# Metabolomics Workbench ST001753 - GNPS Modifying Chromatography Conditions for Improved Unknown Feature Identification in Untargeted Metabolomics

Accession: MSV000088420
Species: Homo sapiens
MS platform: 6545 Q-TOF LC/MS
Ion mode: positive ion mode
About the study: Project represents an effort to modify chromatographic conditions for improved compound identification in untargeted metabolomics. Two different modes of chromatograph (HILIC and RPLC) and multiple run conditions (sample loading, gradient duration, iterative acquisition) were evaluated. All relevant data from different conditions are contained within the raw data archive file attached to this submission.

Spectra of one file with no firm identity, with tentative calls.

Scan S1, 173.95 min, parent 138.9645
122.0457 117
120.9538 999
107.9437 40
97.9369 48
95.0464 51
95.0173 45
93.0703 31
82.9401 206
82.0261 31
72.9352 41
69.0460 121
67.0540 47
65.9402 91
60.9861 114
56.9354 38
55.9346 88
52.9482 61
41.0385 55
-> Likely inorganic or metal-containing ion.

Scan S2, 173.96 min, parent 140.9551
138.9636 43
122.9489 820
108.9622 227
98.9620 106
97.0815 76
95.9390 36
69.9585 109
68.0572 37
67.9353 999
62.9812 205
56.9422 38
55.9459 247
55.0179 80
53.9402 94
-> Likely inorganic or metal-containing ion.

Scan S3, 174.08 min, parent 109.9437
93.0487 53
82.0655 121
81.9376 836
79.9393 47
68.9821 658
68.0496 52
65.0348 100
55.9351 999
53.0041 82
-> Likely inorganic or metal-containing ion.

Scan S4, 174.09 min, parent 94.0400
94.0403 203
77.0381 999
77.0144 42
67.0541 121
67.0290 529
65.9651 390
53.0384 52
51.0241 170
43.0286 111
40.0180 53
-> Neutral losses: HCN to 67.0290. Ion formula probably C4H4N3+. The call may need more than this one scan. Much of the strong signal is not assigned to this ion.

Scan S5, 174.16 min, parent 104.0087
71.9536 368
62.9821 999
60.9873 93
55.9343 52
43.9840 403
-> Likely inorganic or metal-containing ion.

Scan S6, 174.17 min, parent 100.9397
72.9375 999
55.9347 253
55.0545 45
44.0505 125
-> Likely inorganic or metal-containing ion.

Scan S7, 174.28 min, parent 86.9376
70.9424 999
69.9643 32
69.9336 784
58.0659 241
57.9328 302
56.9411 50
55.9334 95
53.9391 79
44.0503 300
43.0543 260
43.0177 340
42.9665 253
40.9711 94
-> Formula: undetermined. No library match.

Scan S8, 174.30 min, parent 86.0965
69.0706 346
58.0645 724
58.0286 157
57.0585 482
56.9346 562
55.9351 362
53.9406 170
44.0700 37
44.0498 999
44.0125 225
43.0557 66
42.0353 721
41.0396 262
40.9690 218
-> Neutral losses: NH3 to 69.0706, C2H4 to 58.0645, C3H6 to 44.0498, C2H7N to 41.0396. Ion C5H12N+, likely [M+H]+ of C5H11N; structure open.

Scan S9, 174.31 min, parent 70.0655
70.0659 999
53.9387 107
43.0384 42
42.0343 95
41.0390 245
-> Neutral losses: C2H4 to 42.0343. Ion formula probably C4H8N+.

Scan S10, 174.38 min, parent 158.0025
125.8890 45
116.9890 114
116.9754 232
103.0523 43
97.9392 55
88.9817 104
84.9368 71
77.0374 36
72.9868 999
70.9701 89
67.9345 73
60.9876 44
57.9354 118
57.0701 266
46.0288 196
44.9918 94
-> Likely inorganic or metal-containing ion.

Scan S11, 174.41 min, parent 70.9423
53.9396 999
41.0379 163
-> Likely inorganic or metal-containing ion.

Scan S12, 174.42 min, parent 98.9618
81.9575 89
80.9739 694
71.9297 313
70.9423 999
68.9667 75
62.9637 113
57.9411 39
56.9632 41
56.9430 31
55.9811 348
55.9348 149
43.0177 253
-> Likely inorganic or metal-containing ion.

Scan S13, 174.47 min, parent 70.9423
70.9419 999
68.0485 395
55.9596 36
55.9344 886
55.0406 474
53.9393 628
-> Likely inorganic or metal-containing ion. This scan alone may not settle the call.

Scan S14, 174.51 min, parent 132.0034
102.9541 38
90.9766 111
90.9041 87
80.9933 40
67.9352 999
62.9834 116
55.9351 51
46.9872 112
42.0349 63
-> Likely inorganic or metal-containing ion.

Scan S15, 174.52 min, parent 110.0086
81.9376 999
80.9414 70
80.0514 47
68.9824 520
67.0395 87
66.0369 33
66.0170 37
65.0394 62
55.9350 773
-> Likely inorganic or metal-containing ion.

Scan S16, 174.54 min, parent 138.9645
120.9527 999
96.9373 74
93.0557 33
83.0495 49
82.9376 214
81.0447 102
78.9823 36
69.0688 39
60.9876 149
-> Likely inorganic or metal-containing ion.
